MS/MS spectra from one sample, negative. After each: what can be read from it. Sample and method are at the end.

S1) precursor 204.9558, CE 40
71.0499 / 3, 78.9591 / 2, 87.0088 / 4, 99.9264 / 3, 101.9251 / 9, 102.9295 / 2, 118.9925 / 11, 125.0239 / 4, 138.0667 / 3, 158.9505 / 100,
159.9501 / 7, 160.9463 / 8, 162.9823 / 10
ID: Likely inorganic or metal-containing ion. Retention 219 s.

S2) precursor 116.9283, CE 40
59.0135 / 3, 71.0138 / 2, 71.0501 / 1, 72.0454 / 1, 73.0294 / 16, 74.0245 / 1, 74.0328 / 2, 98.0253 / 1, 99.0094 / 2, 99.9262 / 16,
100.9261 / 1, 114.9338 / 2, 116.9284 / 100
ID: Unknown. Retention 220 s.

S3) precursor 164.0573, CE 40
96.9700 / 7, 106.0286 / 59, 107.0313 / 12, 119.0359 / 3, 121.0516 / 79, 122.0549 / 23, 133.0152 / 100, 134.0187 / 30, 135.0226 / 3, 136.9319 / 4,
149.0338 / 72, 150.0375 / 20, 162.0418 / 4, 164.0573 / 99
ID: Precursor loses CH5N to 133.0152, HNCO to 121.0516. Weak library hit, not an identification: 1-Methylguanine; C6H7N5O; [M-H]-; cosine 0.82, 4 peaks. Retention 220 s.

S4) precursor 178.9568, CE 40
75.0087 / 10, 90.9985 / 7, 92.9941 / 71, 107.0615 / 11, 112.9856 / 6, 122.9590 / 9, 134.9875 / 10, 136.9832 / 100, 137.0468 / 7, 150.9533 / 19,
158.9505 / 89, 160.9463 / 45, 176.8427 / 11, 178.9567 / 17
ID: Likely inorganic or metal-containing ion. The spectrum may be mixed. Retention 220 s.

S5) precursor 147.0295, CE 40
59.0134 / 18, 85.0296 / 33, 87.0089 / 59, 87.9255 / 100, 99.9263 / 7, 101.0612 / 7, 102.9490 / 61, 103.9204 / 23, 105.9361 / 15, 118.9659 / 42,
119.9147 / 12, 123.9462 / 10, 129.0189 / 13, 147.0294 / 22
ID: The ion is C5H7O5-. Some main peaks are unassigned, so the spectrum may be mixed. The spectrum may be mixed. Retention 220 s.

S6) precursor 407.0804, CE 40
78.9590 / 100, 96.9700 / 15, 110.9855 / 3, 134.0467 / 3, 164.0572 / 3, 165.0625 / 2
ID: Likely inorganic or metal-containing ion. Retention 220 s.

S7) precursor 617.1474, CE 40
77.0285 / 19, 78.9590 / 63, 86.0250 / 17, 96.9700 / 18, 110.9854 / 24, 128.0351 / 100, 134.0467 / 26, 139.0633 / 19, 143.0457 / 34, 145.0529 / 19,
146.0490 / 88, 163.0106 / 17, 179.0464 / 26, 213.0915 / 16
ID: Not annotated. Retention 222 s.

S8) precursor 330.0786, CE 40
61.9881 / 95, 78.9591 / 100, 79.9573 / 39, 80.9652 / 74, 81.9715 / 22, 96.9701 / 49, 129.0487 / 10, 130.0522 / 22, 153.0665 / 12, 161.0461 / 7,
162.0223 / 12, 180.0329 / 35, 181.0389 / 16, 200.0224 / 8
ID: Unassigned. The spectrum may be mixed. Retention 222 s.

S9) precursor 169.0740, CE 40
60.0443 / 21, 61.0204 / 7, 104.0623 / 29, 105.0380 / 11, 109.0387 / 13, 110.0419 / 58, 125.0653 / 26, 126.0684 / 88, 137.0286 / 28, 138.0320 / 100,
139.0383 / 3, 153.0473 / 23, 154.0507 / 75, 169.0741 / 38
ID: Precursor loses CH5N to 138.0320, HNCO to 126.0684. Retention 222 s.

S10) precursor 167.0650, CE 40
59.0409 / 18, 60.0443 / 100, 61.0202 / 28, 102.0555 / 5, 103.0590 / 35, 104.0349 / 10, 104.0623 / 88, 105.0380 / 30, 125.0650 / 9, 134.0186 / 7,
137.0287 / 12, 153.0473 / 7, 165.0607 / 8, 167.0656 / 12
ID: Not annotated. Retention 222 s.

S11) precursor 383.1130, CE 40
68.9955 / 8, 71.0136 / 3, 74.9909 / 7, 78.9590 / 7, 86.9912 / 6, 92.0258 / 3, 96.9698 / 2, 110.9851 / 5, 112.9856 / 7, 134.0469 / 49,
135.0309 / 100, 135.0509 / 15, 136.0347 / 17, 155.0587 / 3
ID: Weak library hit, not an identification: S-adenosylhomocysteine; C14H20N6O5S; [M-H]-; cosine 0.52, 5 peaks. Retention 222 s.

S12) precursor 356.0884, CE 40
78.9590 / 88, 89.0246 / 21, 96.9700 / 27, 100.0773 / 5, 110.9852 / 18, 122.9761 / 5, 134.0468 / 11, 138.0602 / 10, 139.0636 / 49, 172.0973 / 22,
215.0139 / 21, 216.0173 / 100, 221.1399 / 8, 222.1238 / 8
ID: Unknown. Retention 223 s.

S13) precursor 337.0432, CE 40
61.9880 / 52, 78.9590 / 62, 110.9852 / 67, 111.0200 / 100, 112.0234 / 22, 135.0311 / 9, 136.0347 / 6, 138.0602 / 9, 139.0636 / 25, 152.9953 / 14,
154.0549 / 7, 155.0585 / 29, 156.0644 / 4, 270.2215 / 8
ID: Unassigned. Retention 224 s.

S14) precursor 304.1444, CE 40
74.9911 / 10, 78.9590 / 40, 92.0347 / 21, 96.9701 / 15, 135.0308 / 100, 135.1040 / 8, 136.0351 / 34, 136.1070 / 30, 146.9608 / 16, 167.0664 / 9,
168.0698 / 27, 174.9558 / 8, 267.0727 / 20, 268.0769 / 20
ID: No confident match or formula. The spectrum may be mixed. Retention 224 s.

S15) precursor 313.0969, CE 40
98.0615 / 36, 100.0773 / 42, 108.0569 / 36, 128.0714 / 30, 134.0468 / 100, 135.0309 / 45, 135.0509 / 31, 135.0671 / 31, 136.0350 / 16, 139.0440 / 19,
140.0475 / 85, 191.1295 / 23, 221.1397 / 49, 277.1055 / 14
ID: No confident match or formula. Retention 224 s.

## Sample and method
Source: Caenorhabditis elegans
Fraction: 4-4.5 min
Treatment: heat shock
Method: negative mode
Sample: fractionation: fraction 4-4.5 min
Dataset: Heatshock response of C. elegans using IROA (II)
